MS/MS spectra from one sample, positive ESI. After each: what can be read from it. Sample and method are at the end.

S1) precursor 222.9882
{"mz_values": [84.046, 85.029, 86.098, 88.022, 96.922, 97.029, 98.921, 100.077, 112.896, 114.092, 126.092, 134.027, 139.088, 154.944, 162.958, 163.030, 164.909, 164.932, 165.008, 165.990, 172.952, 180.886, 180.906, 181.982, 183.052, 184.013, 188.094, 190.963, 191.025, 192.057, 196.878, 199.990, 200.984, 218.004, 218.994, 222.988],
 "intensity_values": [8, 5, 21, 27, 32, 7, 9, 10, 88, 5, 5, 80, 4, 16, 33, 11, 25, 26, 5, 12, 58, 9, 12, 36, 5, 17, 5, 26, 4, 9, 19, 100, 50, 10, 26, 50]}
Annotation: Reads as inorganic or metal-containing ion. This scan alone may not settle the call. Confidence 0.78. tR 0.4 min.

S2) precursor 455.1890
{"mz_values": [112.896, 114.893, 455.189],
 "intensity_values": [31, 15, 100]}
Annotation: Composition C20H32NaO10+; not identified further. This ion alone may not settle the call. tR 0.4 min.

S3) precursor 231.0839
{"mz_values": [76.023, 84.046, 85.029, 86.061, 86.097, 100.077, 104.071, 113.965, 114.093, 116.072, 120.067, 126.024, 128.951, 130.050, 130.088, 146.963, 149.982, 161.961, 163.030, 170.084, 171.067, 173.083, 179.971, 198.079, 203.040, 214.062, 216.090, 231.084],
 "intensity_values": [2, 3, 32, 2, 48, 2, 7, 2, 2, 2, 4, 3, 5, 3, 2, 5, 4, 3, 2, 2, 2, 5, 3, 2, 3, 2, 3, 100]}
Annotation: Best ion formula, uncertain: C9H12N4NaO2+. This ion alone may not settle the call. tR 0.4 min.

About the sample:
Species: Homo sapiens
Acquired on: Q Exactive
Study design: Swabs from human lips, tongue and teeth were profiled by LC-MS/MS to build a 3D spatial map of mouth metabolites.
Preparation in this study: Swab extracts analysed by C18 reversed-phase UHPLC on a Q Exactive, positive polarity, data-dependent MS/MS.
Method: C18 RP-UHPLC, Q Exactive, positive mode
Material: mouth swab
Study: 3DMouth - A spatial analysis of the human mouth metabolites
